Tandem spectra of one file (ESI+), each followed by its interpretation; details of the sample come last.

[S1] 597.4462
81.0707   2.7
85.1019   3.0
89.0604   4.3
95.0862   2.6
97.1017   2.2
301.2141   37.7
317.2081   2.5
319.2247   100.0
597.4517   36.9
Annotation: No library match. Ranked ion formulas (unconfirmed): C33H61N2O7+ 0.26. Eluted at 10.9 min.

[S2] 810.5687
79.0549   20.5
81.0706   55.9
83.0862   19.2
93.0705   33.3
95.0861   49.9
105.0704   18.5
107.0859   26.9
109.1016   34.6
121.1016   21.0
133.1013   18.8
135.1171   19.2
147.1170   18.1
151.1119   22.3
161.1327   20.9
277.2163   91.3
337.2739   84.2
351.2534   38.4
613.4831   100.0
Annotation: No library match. No formula scored well. Fragments with one fitting formula: 161.1327 C12H17+, 147.1170 C11H15+, 135.1171 C10H15+, 133.1013 C10H13+, 121.1016 C9H13+, 109.1016 C8H13+, 107.0859 C8H11+, 105.0704 C8H9+, 95.0861 C7H11+, 93.0705 C7H9+, 83.0862 C6H11+, 81.0706 C6H9+, 79.0549 C6H7+. Eluted at 10.9 min.

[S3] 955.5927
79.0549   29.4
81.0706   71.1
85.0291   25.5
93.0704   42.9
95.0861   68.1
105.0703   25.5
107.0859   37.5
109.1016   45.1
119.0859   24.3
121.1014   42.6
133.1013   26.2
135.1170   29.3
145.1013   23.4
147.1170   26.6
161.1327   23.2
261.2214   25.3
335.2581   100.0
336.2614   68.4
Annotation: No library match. No formula scored well. Fragments with one fitting formula: 161.1327 C12H17+, 147.1170 C11H15+, 145.1013 C11H13+, 135.1170 C10H15+, 133.1013 C10H13+, 121.1014 C9H13+, 119.0859 C9H11+, 109.1016 C8H13+, 107.0859 C8H11+, 105.0703 C8H9+, 95.0861 C7H11+, 93.0704 C7H9+, 85.0291 C4H5O2+, 81.0706 C6H9+, 79.0549 C6H7+. Eluted at 10.7 min.

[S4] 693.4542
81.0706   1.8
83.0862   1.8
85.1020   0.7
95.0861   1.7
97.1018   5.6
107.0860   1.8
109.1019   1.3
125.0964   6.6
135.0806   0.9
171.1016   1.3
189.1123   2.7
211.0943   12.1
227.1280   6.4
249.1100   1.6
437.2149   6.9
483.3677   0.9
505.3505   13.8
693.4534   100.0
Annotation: Best ion formula, uncertain: C37H66NaO10+. Eluted at 10.7 min.
Peak formulas, by exact mass: 693.4534: precursor | 505.3505: C28H50NaO6+ | 437.2149: C21H34NaO8+ | 249.1100: C12H18NaO4+ | 227.1280: C12H19O4+ | 211.0943: C9H16NaO4+ | 189.1123: C9H17O4+ | 171.1016: C9H15O3+ | 135.0806: C9H11O+ | 125.0964: C8H13O+ | 109.1019: C8H13+ | 107.0860: C8H11+ | 97.1018: C7H13+ | 95.0861: C7H11+ | 85.1020: C6H13+ | 83.0862: C6H11+ | 81.0706: C6H9+

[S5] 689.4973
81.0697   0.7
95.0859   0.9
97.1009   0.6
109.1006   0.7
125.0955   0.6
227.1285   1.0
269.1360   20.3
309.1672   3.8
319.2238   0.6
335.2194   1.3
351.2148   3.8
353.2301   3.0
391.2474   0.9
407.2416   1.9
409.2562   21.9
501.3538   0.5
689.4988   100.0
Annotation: Best ion formula, uncertain: C39H70NaO8+. This spectrum alone may not be enough to confirm it. Estimated probability 0.57. Eluted at 10.8 min.
Peak formulas, by exact mass: 689.4988: precursor | 409.2562: C21H38NaO6+ | 407.2416: C21H36NaO6+ | 353.2301: C18H34NaO5+ | 351.2148: C18H32NaO5+ | 335.2194: C18H32NaO4+ | 309.1672: C15H26NaO5+ | 269.1360: C12H22NaO5+ | 227.1285: C12H19O4+ | 95.0859: C7H11+

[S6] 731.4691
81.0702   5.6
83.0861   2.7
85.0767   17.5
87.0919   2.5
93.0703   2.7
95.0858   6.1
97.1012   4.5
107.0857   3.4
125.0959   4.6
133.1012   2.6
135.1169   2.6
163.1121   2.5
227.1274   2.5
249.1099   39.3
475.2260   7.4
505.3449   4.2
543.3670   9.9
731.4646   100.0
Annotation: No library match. No formula scored well. Fragments with one fitting formula: 163.1121 C11H15O+, 135.1169 C10H15+, 133.1012 C10H13+, 107.0857 C8H11+, 97.1012 C7H13+, 95.0858 C7H11+, 93.0703 C7H9+, 87.0919 C4H11N2+, 85.0767 C4H9N2+, 83.0861 C6H11+, 81.0702 C6H9+. Eluted at 10.8 min.

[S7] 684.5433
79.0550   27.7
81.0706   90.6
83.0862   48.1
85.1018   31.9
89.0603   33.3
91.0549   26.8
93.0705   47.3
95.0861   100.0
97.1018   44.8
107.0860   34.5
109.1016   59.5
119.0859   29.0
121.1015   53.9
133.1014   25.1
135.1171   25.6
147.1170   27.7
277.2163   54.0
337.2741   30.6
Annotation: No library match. Ranked ion formulas (unconfirmed): C39H74NO8+ 0.52. If C39H74NO8+: fragments: 337.2741 C21H37O3+, 277.2163 C18H29O2+, 147.1170 C11H15+, 135.1171 C10H15+, 133.1014 C10H13+, 121.1015 C9H13+, 119.0859 C9H11+, 109.1016 C8H13+, 107.0860 C8H11+, 97.1018 C7H13+, 95.0861 C7H11+, 93.0705 C7H9+, 91.0549 C7H7+, 85.1018 C6H13+, 83.0862 C6H11+, 81.0706 C6H9+, 79.0550 C6H7+. Eluted at 10.8 min.

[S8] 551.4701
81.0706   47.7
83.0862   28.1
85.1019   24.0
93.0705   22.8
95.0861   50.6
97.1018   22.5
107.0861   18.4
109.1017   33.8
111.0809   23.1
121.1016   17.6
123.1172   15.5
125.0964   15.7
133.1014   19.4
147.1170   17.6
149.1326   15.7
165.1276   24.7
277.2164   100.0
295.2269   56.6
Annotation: Best ion formula, uncertain: C34H63O5+. Estimated probability 0.71. Eluted at 10.9 min.
Peak formulas, by exact mass: 295.2269: C18H31O3+ | 277.2164: C18H29O2+ | 165.1276: C11H17O+ | 149.1326: C11H17+ | 147.1170: C11H15+ | 133.1014: C10H13+ | 125.0964: C8H13O+ | 123.1172: C9H15+ | 121.1016: C9H13+ | 111.0809: C7H11O+ | 109.1017: C8H13+ | 107.0861: C8H11+ | 97.1018: C7H13+ | 95.0861: C7H11+ | 93.0705: C7H9+ | 85.1019: C6H13+ | 83.0862: C6H11+ | 81.0706: C6H9+

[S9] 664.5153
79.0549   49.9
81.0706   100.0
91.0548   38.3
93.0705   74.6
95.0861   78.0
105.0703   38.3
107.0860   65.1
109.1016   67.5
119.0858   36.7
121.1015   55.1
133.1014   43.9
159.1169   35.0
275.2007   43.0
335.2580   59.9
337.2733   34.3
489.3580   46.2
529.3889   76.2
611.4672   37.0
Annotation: Best ion formula, uncertain: C39H70NO7+. Estimated probability 0.52. Eluted at 10.8 min.
Peak formulas, by exact mass: 611.4672: C39H63O5+ (loss of 2 H2O + NH3) | 489.3580: C30H49O5+ | 337.2733: C21H37O3+ | 335.2580: C21H35O3+ | 275.2007: C18H27O2+ | 159.1169: C12H15+ | 133.1014: C10H13+ | 121.1015: C9H13+ | 119.0858: C9H11+ | 109.1016: C8H13+ | 107.0860: C8H11+ | 105.0703: C8H9+ | 95.0861: C7H11+ | 93.0705: C7H9+ | 91.0548: C7H7+ | 81.0706: C6H9+ | 79.0549: C6H7+

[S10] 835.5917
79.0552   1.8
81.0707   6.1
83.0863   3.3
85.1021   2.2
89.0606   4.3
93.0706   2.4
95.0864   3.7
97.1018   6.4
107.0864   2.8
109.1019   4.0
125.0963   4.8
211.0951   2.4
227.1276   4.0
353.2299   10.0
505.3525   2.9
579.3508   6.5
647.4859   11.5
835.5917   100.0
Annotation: C46H84NaO11+; most likely C46H84O11 as [M+Na]+. No structure assigned. Another ion of the same compound would help confirm this. Estimated probability 0.75. Eluted at 10.9 min.
Peak formulas, by exact mass: 835.5917: precursor | 647.4859: C37H68NaO7+ | 579.3508: C30H52NaO9+ | 353.2299: C18H34NaO5+ | 227.1276: C12H19O4+ | 211.0951: C9H16NaO4+ | 125.0963: C8H13O+ | 109.1019: C8H13+ | 107.0864: C8H11+ | 97.1018: C7H13+ | 95.0864: C7H11+ | 93.0706: C7H9+ | 85.1021: C6H13+ | 83.0863: C6H11+ | 81.0707: C6H9+ | 79.0552: C6H7+

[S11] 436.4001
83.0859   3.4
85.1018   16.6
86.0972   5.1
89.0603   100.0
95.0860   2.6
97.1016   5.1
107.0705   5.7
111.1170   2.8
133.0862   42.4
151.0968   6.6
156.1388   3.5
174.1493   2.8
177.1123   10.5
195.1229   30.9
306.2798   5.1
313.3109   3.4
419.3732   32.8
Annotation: [M+NH4]+ of C24H50O5; probably 2-[2-[2-(2-hexadecoxyethoxy)ethoxy]ethoxy]ethanol, CCCCCCCCCCCCCCCCOCCOCCOCCOCCO or a near isomer. Estimated probability 0.72. Eluted at 10.7 min.
Peak formulas, by exact mass: 419.3732: C24H51O5+ (loss of NH3) | 195.1229: C8H19O5+ | 151.0968: C6H15O4+ | 107.0705: C4H11O3+ | 97.1016: C7H13+ | 85.1018: C6H13+
Possible structures for C24H50O5 [M+NH4]+ (probability): 2-[2-[2-(2-hexadecoxyethoxy)ethoxy]ethoxy]ethanol, CCCCCCCCCCCCCCCCOCCOCCOCCOCCO, p=0.72 | none of these, p=0.28

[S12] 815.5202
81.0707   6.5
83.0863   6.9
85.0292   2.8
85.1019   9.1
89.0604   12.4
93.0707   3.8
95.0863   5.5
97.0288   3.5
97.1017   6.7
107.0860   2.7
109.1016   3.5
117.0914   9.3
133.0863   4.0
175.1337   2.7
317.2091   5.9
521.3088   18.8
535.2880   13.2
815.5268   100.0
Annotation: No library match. No formula scored well. Fragments with one fitting formula: 133.0863 C6H13O3+, 117.0914 C6H13O2+, 109.1016 C8H13+, 107.0860 C8H11+, 97.1017 C7H13+, 97.0288 C5H5O2+, 95.0863 C7H11+, 93.0707 C7H9+, 89.0604 C4H9O2+, 85.1019 C6H13+, 85.0292 C4H5O2+, 83.0863 C6H11+, 81.0707 C6H9+. Commonly read as 133.0863 (polyethylene glycol unit), 89.0604 (polyethylene glycol unit), though other structures fit. Eluted at 10.8 min.

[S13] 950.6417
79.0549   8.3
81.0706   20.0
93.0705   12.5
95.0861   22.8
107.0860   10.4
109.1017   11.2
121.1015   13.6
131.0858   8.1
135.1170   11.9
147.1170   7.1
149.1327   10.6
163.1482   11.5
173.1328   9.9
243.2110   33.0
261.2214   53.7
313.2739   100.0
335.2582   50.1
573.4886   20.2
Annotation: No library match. No formula scored well. Fragments with one fitting formula: 173.1328 C13H17+, 163.1482 C12H19+, 149.1327 C11H17+, 147.1170 C11H15+, 135.1170 C10H15+, 131.0858 C10H11+, 121.1015 C9H13+, 109.1017 C8H13+, 107.0860 C8H11+, 95.0861 C7H11+, 93.0705 C7H9+, 81.0706 C6H9+, 79.0549 C6H7+. Eluted at 10.7 min.

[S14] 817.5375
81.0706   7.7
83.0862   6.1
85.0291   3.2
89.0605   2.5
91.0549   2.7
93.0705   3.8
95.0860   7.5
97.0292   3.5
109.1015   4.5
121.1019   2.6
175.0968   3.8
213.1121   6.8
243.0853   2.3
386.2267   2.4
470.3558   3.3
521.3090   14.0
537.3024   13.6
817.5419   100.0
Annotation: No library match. No formula scored well. Fragments with one fitting formula: 121.1019 C9H13+, 109.1015 C8H13+, 97.0292 C5H5O2+, 95.0860 C7H11+, 93.0705 C7H9+, 91.0549 C7H7+, 89.0605 C4H9O2+, 85.0291 C4H5O2+, 83.0862 C6H11+, 81.0706 C6H9+. Commonly read as 91.0549 (benzyl or tropylium), 89.0605 (polyethylene glycol unit), though other structures fit. Eluted at 10.8 min.

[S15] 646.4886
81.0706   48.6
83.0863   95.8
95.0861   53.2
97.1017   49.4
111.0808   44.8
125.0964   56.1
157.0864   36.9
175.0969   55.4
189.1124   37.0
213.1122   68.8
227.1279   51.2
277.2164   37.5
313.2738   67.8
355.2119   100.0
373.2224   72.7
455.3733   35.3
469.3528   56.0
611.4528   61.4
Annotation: Best ion formula, uncertain: C35H68NO9+. Eluted at 10.7 min.
Peak formulas, by exact mass: 611.4528: C35H63O8+ (loss of H2O + NH3) | 469.3528: C27H49O6+ | 455.3733: C27H51O5+ | 373.2224: C19H33O7+ | 355.2119: C19H31O6+ | 313.2738: C19H37O3+ | 277.2164: C18H29O2+ | 227.1279: C12H19O4+ | 213.1122: C11H17O4+ | 189.1124: C9H17O4+ | 175.0969: C8H15O4+ | 157.0864: C8H13O3+ | 125.0964: C8H13O+ | 111.0808: C7H11O+ | 97.1017: C7H13+ | 95.0861: C7H11+ | 83.0863: C6H11+ | 81.0706: C6H9+

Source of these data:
Species: Mus musculus
Instrument: Q Exactive
Study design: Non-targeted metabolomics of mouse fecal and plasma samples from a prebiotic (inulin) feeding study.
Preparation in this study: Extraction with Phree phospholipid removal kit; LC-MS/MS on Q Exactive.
Treatment: inulin prebiotic
Extract: Phree phospholipid removal kit
Dataset: Plasma and Fecal Samples
Keywords: metabolomics, plasma
